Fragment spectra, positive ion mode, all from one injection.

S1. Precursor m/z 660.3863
strong (>30%): 488.373 [C30H50NO4+] 165.127 [C11H17O+]
medium (5-30%): 489.377 401.341 [C27H45O2+] 336.253 [C20H34NO3+] 390.300 [C24H40NO3+] 95.085 [C7H11+] 81.070 [C6H9+] 71.086 [C5H11+] 109.065 [C7H9O+]
weak (<5%): 69.070 [C5H9+] 60.045 [C2H6NO+] 109.101 [C8H13+] 97.065 [C6H9O+] 106.050 99.080 163.112 453.335 119.085 470.363 93.070 67.054 166.131 320.258 88.039 105.070 107.085 95.049 121.101 83.086 133.101 442.369 191.143 147.117 290.247 153.127
Assignment: C33H59NO10P+; most likely C33H58NO10P as [M+H]+. No structure assigned. Confidence 0.79. tR 4.5 min.

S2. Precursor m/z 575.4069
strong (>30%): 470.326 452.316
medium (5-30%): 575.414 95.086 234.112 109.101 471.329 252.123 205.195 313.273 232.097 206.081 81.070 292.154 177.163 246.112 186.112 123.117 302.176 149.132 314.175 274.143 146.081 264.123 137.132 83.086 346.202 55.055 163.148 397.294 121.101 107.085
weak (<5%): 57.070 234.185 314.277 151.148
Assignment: Small ions: 163.148 C12H19+, 149.132 C11H17+, 146.081 C6H12NO3+, 137.132 C10H17+, 123.117 C9H15+, 121.101 C9H13+, 109.101 C8H13+, 107.085 C8H11+, 95.086 C7H11+, 83.086 C6H11+, 81.070 C6H9+, 55.055 C4H7+. No confident formula. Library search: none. tR 4.6 min.

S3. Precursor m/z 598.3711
strong (>30%): 413.266 [C24H38NaO4+]
medium (5-30%): 414.268 225.109 [C10H18NaO4+] 183.102 [C10H15O3+]
weak (<5%): 397.269 [C24H38NaO3+] 184.073 [C10H11NNaO+] 395.311 101.060 95.085
Assignment: Ion formula probably C33H53NNaO7+. Another ion of the same compound would help confirm this. Confidence 0.77. tR 4.6 min.

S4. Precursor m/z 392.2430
strong (>30%): 179.107 [C11H15O2+] 149.023 [C8H5O3+] 81.034 [C5H5O+]
medium (5-30%): 135.080 [C9H11O+] 151.112 [C10H15O+] 161.096 [C11H13O+] 133.101 [C10H13+] 95.086 [C7H11+] 81.070 [C6H9+] 71.086 [C5H11+] 107.085 [C8H11+] 93.070 [C7H9+] 109.101 [C8H13+] 121.101 [C9H13+] 150.026 119.085 [C9H11+] 205.195 [C15H25+] 57.070 [C4H9+] 177.164 [C13H21+] 83.086 [C6H11+] 163.148 [C12H19+] 105.070 [C8H9+] 145.101 [C11H13+]
weak (<5%): 135.117 [C10H15+] 97.065 [C6H9O+] 149.132 [C11H17+] 123.117 [C9H15+] 69.070 [C5H9+] 165.091 [C10H13O2+] 180.110 373.272 67.055 131.085 167.034 157.101 331.262
Assignment: C22H34NO5+; most likely C22H30O5 as [M+NH4]+. No structure assigned. Confidence 0.79. tR 4.6 min.

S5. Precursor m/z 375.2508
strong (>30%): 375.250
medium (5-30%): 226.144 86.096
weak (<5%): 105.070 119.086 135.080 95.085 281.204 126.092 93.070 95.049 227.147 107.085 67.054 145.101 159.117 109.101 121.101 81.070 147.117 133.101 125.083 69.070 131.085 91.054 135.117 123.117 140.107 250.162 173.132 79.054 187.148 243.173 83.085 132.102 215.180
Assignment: Small ions: 173.132 C13H17+, 159.117 C12H15+, 147.117 C11H15+, 145.101 C11H13+, 140.107 C8H14NO+, 135.117 C10H15+, 133.101 C10H13+, 131.085 C10H11+, 126.092 C7H12NO+, 123.117 C9H15+, 121.101 C9H13+, 119.086 C9H11+, 109.101 C8H13+, 107.085 C8H11+, 105.070 C8H9+, 95.085 C7H11+, 93.070 C7H9+, 91.054 C7H7+, 86.096 C5H12N+, 83.085 C6H11+, 81.070 C6H9+, 79.054 C6H7+, 69.070 C5H9+, 67.054 C5H7+. Possible markers: 86.096 (leucine or isoleucine immonium). No confident formula. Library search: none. tR 4.6 min.

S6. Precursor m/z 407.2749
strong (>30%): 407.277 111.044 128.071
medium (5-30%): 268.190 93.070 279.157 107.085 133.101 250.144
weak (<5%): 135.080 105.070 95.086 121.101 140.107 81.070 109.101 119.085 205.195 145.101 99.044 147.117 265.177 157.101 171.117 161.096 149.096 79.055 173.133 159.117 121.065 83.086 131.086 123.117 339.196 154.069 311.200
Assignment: Small ions: 173.133 C13H17+, 171.117 C13H15+, 159.117 C12H15+, 157.101 C12H13+, 149.096 C10H13O+, 147.117 C11H15+, 145.101 C11H13+, 133.101 C10H13+, 128.071 C6H10NO2+, 121.101 C9H13+, 119.085 C9H11+, 111.044 C6H7O2+, 109.101 C8H13+, 107.085 C8H11+, 105.070 C8H9+, 99.044 C5H7O2+, 95.086 C7H11+, 93.070 C7H9+, 81.070 C6H9+, 79.055 C6H7+. Ranked ion formulas (unconfirmed): C19H39N2O7+ (85% of fragment height). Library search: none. tR 4.5 min.

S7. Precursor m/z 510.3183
strong (>30%): 313.273 [C19H37O3+] 510.319 [C29H45NNaO5+ (precursor)] 415.321 [C27H43O3+ (loss of C2H2NNaO2)] 95.085 [C7H11+] 397.310 [C27H41O2+]
medium (5-30%): 177.164 [C13H21+] 57.070 [C4H9+] 239.237 [C16H31O+] 109.101 [C8H13+] 71.086 [C5H11+] 81.070 [C6H9+] 85.101 [C6H13+] 83.086 [C6H11+] 123.117 [C9H15+] 151.148 [C11H19+] 97.101 [C7H13+] 331.284 [C19H39O4+] 205.195 [C15H25+] 69.070 [C5H9+] 133.101 [C10H13+] 137.133 [C10H17+] 369.315 [C26H41O+] 163.148 [C12H19+] 67.054 [C5H7+] 245.153 [C16H21O2+] 219.138 [C14H19O2+] 314.276 433.333 [C27H45O4+ (loss of C2NNaO)] 203.179 [C15H23+] 233.154 [C15H21O2+] 111.117 [C8H15+] 257.247 [C16H33O2+] 173.132 [C13H17+] 447.348 219.211 [C16H27+]
weak (<5%): 259.169 [C17H23O2+]
Assignment: Ion formula probably C29H45NNaO5+. Another ion of the same compound would help confirm this. Confidence 0.88. tR 4.6 min.

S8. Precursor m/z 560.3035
strong (>30%): 500.281 [C29H42NO4S+ (loss of C2H4O2)] 95.085 [C7H11+] 109.101 [C8H13+] 81.070 [C6H9+] 218.048 [C8H12NO4S+]
medium (5-30%): 121.101 [C9H13+] 110.060 [C6H8NO+] 348.125 [C18H22NO4S+] 107.085 [C8H11+] 177.164 [C13H21+] 282.078 [C13H16NO4S+] 119.085 [C9H11+] 133.101 [C10H13+] 350.141 [C18H24NO4S+] 156.066 [C7H10NO3+] 163.148 [C12H19+] 295.241 [C22H31+] 149.132 [C11H17+] 123.117 [C9H15+] 135.116 [C10H15+] 93.070 [C7H9+] 159.117 [C12H15+] 205.196 [C15H25+] 204.032 [C7H10NO4S+] 322.110 [C16H20NO4S+] 69.070 [C5H9+] 157.101 [C12H13+] 189.164 [C14H21+] 83.086 [C6H11+] 145.101 [C11H13+] 362.141 [C19H24NO4S+] 501.284 254.084 [C12H16NO3S+] 105.070 [C8H9+] 55.055 [C4H7+] 171.117 [C13H15+]
Assignment: Ion formula probably C31H46NO6S+. Confidence 0.65. tR 4.5 min.

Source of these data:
Source given for the study: environmental samples
Mass spectrometer: Q Exactive
Preparation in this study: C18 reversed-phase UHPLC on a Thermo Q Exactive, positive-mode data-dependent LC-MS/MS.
Sample: method: C18 reversed-phase UHPLC, Q Exactive, positive mode
Dataset: EMP 500 Metabolomics
Keywords: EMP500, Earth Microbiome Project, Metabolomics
